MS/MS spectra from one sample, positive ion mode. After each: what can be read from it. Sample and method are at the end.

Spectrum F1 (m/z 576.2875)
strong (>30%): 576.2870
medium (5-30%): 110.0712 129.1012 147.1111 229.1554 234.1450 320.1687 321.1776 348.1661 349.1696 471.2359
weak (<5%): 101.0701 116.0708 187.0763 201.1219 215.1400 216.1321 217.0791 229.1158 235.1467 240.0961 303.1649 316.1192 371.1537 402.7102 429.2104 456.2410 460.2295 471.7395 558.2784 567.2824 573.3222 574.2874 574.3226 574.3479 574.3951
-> By mass alone: 116.0708 C5H10NO2+, 110.0712 C5H8N3+, 101.0701 C4H9N2O+. Often a marker: 110.0712 (histidine immonium); isomers are possible. Formula: undetermined. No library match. Retention 180 s.

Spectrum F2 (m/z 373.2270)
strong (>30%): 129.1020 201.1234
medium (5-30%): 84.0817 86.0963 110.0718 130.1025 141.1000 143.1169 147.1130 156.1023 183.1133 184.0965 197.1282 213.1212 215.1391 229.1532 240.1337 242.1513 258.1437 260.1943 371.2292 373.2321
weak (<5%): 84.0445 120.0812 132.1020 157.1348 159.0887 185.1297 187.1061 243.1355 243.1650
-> By mass alone: 129.1020 C6H13N2O+, 86.0963 C5H12N+. Often a marker: 86.0963 (leucine or isoleucine immonium); isomers are possible. Formula: undetermined. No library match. Retention 181 s.

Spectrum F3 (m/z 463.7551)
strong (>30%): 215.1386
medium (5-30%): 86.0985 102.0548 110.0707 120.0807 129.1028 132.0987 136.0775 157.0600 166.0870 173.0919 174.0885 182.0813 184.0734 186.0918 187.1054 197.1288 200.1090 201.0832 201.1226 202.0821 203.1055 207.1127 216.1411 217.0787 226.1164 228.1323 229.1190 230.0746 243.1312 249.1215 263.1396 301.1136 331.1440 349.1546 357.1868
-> By mass alone: 173.0919 C7H13N2O3+, 157.0600 C6H9N2O3+, 120.0807 C8H10N+, 110.0707 C5H8N3+, 102.0548 C4H8NO2+. Often a marker: 120.0807 (phenylalanine immonium); isomers are possible. Formula: undetermined. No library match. Retention 181 s.

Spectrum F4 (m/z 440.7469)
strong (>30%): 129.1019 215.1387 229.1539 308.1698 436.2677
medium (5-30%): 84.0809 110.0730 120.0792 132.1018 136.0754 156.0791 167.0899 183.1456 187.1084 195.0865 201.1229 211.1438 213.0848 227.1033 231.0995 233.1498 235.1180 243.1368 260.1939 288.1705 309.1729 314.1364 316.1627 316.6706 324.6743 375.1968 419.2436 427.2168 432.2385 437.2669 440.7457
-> By mass alone: 136.0754 C8H10NO+, 132.1018 C6H14NO2+, 129.1019 C6H13N2O+, 84.0809 C5H10N+. Often a marker: 136.0754 (tyrosine immonium); isomers are possible. Formula: undetermined. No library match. Retention 182 s.

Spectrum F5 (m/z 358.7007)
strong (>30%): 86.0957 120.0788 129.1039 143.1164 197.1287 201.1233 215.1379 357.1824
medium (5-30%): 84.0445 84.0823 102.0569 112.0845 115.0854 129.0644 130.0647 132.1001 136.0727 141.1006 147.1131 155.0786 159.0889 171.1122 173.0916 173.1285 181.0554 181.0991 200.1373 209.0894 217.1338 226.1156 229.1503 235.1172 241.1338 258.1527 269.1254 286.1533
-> By mass alone: 130.0647 C9H8N+, 86.0957 C5H12N+, 84.0445 C4H6NO+. Often a marker: 86.0957 (leucine or isoleucine immonium); isomers are possible. Formula: undetermined. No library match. Retention 182 s.

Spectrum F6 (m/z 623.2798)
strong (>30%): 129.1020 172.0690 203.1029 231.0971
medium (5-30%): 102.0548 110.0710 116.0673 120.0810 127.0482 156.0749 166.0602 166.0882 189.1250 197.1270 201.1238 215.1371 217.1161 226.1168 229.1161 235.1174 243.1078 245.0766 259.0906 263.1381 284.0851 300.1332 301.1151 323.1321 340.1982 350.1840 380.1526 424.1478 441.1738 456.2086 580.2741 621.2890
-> Neutral losses: HNCO to 580.2741. By mass alone: 129.1020 C6H13N2O+, 120.0810 C8H10N+, 110.0710 C5H8N3+, 102.0548 C4H8NO2+. Often a marker: 120.0810 (phenylalanine immonium), 110.0710 (histidine immonium); isomers are possible. Formula: undetermined. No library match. Retention 183 s.

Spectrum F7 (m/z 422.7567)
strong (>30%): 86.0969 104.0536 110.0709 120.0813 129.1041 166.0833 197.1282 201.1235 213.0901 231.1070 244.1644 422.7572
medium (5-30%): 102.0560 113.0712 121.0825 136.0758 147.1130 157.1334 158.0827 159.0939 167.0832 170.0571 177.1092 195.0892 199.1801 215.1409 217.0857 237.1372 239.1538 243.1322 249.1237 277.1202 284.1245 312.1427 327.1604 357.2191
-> By mass alone: 157.1334 C8H17N2O+, 147.1130 C6H15N2O2+, 136.0758 C8H10NO+, 113.0712 C5H9N2O+, 110.0709 C5H8N3+. Often a marker: 136.0758 (tyrosine immonium), 110.0709 (histidine immonium); isomers are possible. Formula: undetermined. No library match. Retention 183 s.

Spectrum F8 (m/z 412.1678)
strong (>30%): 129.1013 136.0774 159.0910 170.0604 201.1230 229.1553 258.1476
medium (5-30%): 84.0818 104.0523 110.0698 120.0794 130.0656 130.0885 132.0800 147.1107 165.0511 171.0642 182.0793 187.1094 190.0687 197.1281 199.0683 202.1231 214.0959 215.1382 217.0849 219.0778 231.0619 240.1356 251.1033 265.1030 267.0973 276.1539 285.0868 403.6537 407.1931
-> By mass alone: 159.0910 C10H11N2+, 132.0800 C9H10N+. Often a marker: 159.0910 (tryptophan immonium); isomers are possible. Formula: undetermined. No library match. Retention 183 s.

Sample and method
Source: Homo sapiens
Acquired on: maXis
Study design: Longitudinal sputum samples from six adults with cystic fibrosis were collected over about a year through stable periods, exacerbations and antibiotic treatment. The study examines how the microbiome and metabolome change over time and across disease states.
Material: sputum
Method: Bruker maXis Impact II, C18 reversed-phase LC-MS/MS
Clinical group: cystic fibrosis
Extract: ethyl acetate and methanol
Data set: Longitudinal CF Sputum Samples
Keywords: Cystic Fibrosis
Repository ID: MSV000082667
